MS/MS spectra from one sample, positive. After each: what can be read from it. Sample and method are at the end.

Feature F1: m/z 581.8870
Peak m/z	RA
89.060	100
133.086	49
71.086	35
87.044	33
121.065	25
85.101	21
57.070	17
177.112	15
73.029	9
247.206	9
Low-mass fragments fit 89.060 C4H9O2+, 87.044 C4H7O2+, 85.101 C6H13+, 73.029 C3H5O2+, 71.086 C5H11+, 57.070 C4H9+. Eluted at 4.3 min.

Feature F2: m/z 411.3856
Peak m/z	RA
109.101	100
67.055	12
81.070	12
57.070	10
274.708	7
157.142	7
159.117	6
Likely formula C26H50O3 ([M+H]+, ion C26H51O3+). Class: Fatty Acyls. Eluted at 5.7 min.
Annotated peaks: 159.117 = C12H15+; 109.101 = C8H13+; 81.070 = C6H9+; 67.055 = C5H7+; 57.070 = C4H9+

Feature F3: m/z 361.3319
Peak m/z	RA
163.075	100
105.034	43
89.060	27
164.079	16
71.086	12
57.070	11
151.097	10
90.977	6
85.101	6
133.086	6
The ion is C21H45O4+. This ion alone may not settle the call. Eluted at 5.4 min.

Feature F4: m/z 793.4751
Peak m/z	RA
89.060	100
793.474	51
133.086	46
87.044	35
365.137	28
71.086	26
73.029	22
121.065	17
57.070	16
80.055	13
Low-mass fragments fit 89.060 C4H9O2+, 87.044 C4H7O2+, 73.029 C3H5O2+, 71.086 C5H11+, 57.070 C4H9+. Eluted at 4.3 min.

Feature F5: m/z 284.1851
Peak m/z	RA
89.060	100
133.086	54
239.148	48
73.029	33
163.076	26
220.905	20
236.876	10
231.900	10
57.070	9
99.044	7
Ion formula probably C15H26NO4+. This scan alone may not settle the call. Eluted at 8.0 min.
Annotated peaks: 99.044 = C5H7O2+; 73.029 = C3H5O2+; 57.070 = C4H9+
Ranked candidates for C15H22O4 [M+NH4]+: 4,8-Dihydroxyeudesm-7(11)-en-12,8-olide, CC1=C2CC3C(C)(O)CCCC3(C)CC2(O)OC1=O: 11%; none of these: 89%

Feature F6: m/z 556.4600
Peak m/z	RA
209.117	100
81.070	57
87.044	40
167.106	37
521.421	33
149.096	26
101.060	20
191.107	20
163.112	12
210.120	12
Ion formula probably C32H62NO6+. This scan alone may not settle the call. Eluted at 6.0 min.
Annotated peaks: 521.421 = C32H57O5+ (loss of H2O + NH3); 209.117 = C12H17O3+; 191.107 = C12H15O2+; 167.106 = C10H15O2+; 163.112 = C11H15O+; 149.096 = C10H13O+; 101.060 = C5H9O2+; 87.044 = C4H7O2+; 81.070 = C6H9+

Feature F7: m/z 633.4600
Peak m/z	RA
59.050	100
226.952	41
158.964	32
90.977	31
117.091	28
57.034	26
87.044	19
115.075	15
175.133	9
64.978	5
Low-mass fragments fit 87.044 C4H7O2+, 59.050 C3H7O+, 57.034 C3H5O+. Eluted at 6.9 min.

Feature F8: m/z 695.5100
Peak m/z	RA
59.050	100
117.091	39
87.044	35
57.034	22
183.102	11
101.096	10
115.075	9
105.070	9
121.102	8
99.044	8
Formula candidates: C40H71O9+ 0.60. If right, neutral C40H70O9, [M+H]+. Assuming C40H71O9+: fragments: 183.102 C10H15O3+, 121.102 C9H13+, 117.091 C6H13O2+, 115.075 C6H11O2+, 105.070 C8H9+, 101.096 C6H13O+, 99.044 C5H7O2+, 87.044 C4H7O2+, 59.050 C3H7O+, 57.034 C3H5O+. Eluted at 5.9 min.

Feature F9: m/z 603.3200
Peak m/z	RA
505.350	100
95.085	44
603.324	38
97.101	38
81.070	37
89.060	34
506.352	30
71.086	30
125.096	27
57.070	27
Low-mass fragments fit 97.101 C7H13+, 95.085 C7H11+, 89.060 C4H9O2+, 81.070 C6H9+, 71.086 C5H11+, 57.070 C4H9+. Eluted at 5.0 min.

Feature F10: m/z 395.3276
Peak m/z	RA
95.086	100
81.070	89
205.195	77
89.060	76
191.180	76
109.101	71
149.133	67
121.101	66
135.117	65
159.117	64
Low-mass fragments fit 159.117 C12H15+, 149.133 C11H17+, 135.117 C10H15+, 121.101 C9H13+, 109.101 C8H13+, 95.086 C7H11+, 89.060 C4H9O2+, 81.070 C6H9+. Eluted at 5.1 min.

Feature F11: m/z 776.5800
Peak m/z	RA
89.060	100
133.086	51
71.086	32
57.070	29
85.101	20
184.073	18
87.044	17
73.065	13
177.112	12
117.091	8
Likely formula C38H78O14 ([M+NH4]+, ion C38H82NO14+). Class: Organooxygen compounds. Eluted at 4.6 min.
Annotated peaks: 184.073 = C9H12O4+•; 177.112 = C8H17O4+; 133.086 = C6H13O3+; 117.091 = C6H13O2+; 89.060 = C4H9O2+; 87.044 = C4H7O2+; 85.101 = C6H13+; 73.065 = C4H9O+; 71.086 = C5H11+; 57.070 = C4H9+
Ranked candidates for C38H78O14 [M+NH4]+: CCCCCCCCCCCCOCCOCCOCCOCCOCCOCCOCCOCCOCCOCCOCCOCCOCCO: 30%; none of these: 70%

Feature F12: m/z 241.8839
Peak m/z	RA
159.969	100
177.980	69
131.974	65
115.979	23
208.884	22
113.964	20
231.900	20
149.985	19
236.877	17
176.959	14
Reads as inorganic or metal-containing ion. Eluted at 7.8 min.

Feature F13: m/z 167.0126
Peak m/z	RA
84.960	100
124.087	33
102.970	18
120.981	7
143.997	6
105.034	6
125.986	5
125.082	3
Reads as calcium adduct ion (CaC5H7N2O2+). Eluted at 4.2 min.

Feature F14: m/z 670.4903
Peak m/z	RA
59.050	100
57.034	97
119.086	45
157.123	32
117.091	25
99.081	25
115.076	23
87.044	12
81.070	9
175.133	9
Low-mass fragments fit 119.086 C9H11+, 87.044 C4H7O2+, 81.070 C6H9+, 59.050 C3H7O+, 57.034 C3H5O+. Formula candidates: C37H68NO9+ 0.34. Eluted at 6.0 min.

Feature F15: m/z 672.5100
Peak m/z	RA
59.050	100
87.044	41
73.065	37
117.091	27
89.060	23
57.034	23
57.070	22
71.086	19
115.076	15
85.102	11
Ion formula probably C37H70NO9+. Eluted at 5.8 min.
Annotated peaks: 117.091 = C6H13O2+; 115.076 = C6H11O2+; 87.044 = C4H7O2+; 85.102 = C6H13+; 73.065 = C4H9O+; 71.086 = C5H11+; 59.050 = C3H7O+; 57.070 = C4H9+; 57.034 = C3H5O+

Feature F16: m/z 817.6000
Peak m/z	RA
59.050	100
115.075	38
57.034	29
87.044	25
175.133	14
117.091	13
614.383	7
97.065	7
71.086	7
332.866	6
Low-mass fragments fit 87.044 C4H7O2+, 71.086 C5H11+, 59.050 C3H7O+, 57.034 C3H5O+. Eluted at 6.1 min.

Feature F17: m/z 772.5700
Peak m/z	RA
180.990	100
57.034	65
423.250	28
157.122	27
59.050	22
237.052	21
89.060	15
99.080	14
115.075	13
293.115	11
Low-mass fragments fit 89.060 C4H9O2+, 59.050 C3H7O+, 57.034 C3H5O+. Eluted at 4.7 min.

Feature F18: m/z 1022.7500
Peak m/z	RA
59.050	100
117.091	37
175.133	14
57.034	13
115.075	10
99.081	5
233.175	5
Tentatively CC(O)COC(C)COC(C)COC(C)COC(C)COC(C)COC(C)COC(C)COC(C)COC(C)COC(C)COC(C)COC(C)COC(C)COC(C)COC(C)COC(C)CO (C51H104O18, [M+NH4]+). Eluted at 4.8 min.
Annotated peaks: 233.175 = C12H25O4+; 175.133 = C9H19O3+; 117.091 = C6H13O2+; 115.075 = C6H11O2+; 99.081 = C6H11O+; 59.050 = C3H7O+; 57.034 = C3H5O+
Ranked candidates for C51H104O18 [M+NH4]+: CC(O)COC(C)COC(C)COC(C)COC(C)COC(C)COC(C)COC(C)COC(C)COC(C)COC(C)COC(C)COC(C)COC(C)COC(C)COC(C)COC(C)CO: 68%; none of these: 32%

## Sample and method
Organism or sample type: Homo sapiens
Acquired on: Q Exactive
Extract: ethanol-water (9:1)
Material: oral cavity swab
Method: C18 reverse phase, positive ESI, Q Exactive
Time: day 6
